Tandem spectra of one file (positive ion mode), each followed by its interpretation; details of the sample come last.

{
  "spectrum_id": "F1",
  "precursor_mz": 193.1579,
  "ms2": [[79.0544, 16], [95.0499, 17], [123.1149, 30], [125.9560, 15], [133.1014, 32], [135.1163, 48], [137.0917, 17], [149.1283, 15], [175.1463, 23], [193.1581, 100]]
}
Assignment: Best ion formula, uncertain: C13H21O+. tR 6.0 min.

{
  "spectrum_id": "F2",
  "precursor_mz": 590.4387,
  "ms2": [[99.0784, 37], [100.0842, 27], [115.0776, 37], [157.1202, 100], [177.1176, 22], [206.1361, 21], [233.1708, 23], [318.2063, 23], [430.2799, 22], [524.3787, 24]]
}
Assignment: No confident formula. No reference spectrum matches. tR 8.6 min.

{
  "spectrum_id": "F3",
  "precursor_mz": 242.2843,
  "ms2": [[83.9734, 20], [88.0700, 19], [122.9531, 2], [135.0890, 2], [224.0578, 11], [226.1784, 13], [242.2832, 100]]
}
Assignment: Best ion formula, uncertain: C16H36N+. tR 5.8 min.

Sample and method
Organism: Homo sapiens
Instrument: maXis
Sample: clinical group: healthy; time: week 9; material: skin swab, Armpit; method: C18 positive ESI, maXis Q-TOF; treatment: personal products resumed
Data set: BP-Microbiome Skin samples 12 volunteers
